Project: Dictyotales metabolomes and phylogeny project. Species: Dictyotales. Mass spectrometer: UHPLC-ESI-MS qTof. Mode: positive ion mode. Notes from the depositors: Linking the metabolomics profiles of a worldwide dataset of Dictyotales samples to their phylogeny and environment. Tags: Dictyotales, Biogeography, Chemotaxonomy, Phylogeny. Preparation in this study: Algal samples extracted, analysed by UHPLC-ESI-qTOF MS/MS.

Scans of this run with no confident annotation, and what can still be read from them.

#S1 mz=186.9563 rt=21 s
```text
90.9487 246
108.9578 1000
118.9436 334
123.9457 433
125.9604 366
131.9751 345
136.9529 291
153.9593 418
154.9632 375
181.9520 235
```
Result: Likely inorganic or metal-containing ion.

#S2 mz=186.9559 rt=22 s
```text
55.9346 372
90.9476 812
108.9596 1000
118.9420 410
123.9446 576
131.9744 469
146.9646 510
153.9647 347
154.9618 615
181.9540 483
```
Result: Likely inorganic or metal-containing ion.

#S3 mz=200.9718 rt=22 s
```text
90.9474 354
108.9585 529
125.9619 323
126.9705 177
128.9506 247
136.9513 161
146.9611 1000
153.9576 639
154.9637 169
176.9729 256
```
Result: Likely inorganic or metal-containing ion.

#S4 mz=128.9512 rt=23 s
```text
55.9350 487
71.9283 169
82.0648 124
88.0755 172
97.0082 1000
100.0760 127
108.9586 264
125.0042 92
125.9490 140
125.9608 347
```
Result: No annotation.

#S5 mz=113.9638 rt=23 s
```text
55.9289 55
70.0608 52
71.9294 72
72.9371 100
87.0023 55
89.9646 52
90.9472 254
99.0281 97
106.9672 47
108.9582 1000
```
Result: Likely inorganic or metal-containing ion.

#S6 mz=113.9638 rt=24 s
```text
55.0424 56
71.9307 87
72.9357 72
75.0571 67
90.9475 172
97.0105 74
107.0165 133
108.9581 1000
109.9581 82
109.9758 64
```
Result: Likely inorganic or metal-containing ion.

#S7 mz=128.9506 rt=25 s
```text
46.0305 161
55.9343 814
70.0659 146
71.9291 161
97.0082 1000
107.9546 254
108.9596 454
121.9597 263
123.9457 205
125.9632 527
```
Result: No confident match or formula.

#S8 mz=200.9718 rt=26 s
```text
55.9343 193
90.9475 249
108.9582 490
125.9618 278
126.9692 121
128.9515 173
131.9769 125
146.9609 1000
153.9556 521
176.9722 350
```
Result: Likely inorganic or metal-containing ion.

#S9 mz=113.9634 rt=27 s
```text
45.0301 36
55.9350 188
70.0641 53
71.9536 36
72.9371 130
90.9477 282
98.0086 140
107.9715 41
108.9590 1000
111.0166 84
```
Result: Likely inorganic or metal-containing ion.

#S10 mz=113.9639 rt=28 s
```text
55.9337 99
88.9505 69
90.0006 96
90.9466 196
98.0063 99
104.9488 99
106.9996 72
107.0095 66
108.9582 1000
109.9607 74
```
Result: Likely inorganic or metal-containing ion.

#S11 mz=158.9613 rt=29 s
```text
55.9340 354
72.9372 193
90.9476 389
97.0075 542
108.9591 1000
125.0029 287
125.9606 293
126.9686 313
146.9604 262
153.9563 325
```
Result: Likely inorganic or metal-containing ion.

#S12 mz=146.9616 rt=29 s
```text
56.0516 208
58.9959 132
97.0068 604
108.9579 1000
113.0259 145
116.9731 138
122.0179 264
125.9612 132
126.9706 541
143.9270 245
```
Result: Not annotated.

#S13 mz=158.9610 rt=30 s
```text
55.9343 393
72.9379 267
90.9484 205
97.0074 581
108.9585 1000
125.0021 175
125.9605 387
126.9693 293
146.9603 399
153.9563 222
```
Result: Likely inorganic or metal-containing ion.

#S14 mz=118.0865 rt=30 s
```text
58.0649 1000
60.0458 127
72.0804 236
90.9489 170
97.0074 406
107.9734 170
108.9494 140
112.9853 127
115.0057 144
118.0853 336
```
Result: Ion formula C5H12NO2+; adduct and structure open.

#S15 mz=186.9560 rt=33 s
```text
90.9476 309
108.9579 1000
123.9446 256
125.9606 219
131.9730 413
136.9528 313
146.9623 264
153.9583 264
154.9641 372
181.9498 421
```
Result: Likely inorganic or metal-containing ion.

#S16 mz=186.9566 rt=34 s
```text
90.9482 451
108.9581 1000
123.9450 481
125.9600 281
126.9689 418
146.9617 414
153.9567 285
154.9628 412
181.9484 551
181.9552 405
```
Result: Likely inorganic or metal-containing ion.

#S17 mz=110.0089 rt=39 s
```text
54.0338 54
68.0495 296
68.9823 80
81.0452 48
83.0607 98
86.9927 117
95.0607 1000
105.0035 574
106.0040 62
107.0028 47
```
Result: Probably not a sample metabolite as such: magnesium adduct ion, MgC3H4NO2+. A better scan would help confirm this.

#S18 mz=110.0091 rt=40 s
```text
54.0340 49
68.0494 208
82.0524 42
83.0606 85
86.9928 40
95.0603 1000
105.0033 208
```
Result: Probably not a sample metabolite as such: magnesium adduct ion, MgC3H4NO2+. A better scan would help confirm this.

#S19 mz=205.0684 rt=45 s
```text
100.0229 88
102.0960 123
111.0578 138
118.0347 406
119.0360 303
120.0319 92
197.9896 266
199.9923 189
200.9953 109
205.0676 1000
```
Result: Unknown.

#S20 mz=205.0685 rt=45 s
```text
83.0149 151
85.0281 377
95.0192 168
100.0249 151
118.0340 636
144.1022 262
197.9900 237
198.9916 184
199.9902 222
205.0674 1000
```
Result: Best ion formula, uncertain: C6H14NaO6+. A better scan would help confirm this. Some main peaks are unassigned, so the spectrum may be mixed.

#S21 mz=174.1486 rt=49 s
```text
45.0341 155 C2H5O+
46.0650 275 C2H8N+
58.0650 311 C3H8N+
59.0724 198
60.0807 573 C3H10N+
87.0436 252 C4H7O2+
115.0750 91 C6H11O2+
118.0895 104
144.1379 148 C8H18NO+
174.1478 1000 C9H20NO2+ precursor
```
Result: Ion C9H20NO2+, likely [M]+ of C9H20NO2; structure open.

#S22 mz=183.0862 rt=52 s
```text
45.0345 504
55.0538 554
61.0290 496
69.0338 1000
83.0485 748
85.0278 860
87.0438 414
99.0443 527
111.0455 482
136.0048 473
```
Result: Ion formula C6H15O6+; adduct and structure open. A better scan would help confirm this.

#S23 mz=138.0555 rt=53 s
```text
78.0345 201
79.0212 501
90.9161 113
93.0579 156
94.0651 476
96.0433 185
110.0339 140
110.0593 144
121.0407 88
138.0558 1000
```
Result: Best ion formula, uncertain: C7H8NO2+.

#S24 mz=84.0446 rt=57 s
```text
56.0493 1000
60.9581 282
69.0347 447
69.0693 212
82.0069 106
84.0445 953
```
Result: Best ion formula, uncertain: C4H6NO+.

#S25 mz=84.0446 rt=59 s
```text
45.0336 213 C2H5O+
55.0552 100
56.0495 1000 C3H6N+
78.0088 67
84.0448 327 C4H6NO+ precursor
```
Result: Ion C4H6NO+, likely [M+H]+ of C4H5NO; structure open. A better scan would help confirm this.

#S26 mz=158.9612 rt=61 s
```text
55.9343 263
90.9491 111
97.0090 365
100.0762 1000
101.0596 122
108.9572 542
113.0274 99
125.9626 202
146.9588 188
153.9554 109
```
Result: Likely inorganic or metal-containing ion. A better scan would help confirm this.

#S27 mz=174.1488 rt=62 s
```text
45.0336 87 C2H5O+
58.0655 292 C3H8N+
59.0723 202
60.0807 408 C3H10N+
69.0694 39 C5H9+
73.0639 50 C4H9O+
102.0558 34 C4H8NO2+
116.0712 39 C5H10NO2+
167.9538 34
174.1496 1000 C9H20NO2+ precursor
```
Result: Ion formula C9H20NO2+; adduct and structure open.
Ranked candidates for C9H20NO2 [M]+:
- 0.25 Muscarine, CC1OC(C[N+](C)(C)C)CC1O
- 0.75 other

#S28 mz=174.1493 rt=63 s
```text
46.0400 92
58.0644 356 C3H8N+
59.0730 215
60.0806 389 C3H10N+
69.0690 79 C5H9+
90.9034 90
97.0639 78 C6H9O+
123.9484 68
148.9708 88
174.1486 1000 C9H20NO2+ precursor
```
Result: Best ion formula, uncertain: C9H20NO2+.
Ranked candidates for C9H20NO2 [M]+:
- 0.30 Muscarine, CC1OC(C[N+](C)(C)C)CC1O
- 0.70 other

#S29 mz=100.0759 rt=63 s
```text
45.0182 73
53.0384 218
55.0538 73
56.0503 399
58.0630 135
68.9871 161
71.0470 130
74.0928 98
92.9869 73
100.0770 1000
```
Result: Best ion formula, uncertain: C5H10NO+.

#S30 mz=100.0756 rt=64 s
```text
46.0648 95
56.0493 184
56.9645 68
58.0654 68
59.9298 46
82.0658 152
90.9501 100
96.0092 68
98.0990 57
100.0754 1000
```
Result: Ion formula C5H10NO+; adduct and structure open.

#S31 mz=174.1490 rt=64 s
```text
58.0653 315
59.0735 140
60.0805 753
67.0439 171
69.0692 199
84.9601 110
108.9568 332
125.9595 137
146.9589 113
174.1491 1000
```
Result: Ion formula C9H20NO2+; adduct and structure open.

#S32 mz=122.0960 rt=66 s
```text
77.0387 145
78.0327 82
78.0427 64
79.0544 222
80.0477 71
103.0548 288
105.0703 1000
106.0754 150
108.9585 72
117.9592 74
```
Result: Neutral losses: NH3 to 105.0703, C2H7N to 77.0387. Ranked ion formulas (unconfirmed): C8H12N+ (score 0.90, explains 40%). Top candidate: [M+H]+ of C8H11N. If C8H12N+: assigned ions: 105.0703 C8H9+, 79.0544 C6H7+, 77.0387 C6H5+. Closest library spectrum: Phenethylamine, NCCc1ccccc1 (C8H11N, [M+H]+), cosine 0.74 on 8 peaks; too weak to name it.

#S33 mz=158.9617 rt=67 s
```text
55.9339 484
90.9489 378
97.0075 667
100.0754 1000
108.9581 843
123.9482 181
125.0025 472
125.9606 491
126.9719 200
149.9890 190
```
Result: Likely inorganic or metal-containing ion.

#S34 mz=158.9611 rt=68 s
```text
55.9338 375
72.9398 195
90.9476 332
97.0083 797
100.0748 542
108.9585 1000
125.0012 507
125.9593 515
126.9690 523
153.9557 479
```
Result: Likely inorganic or metal-containing ion.
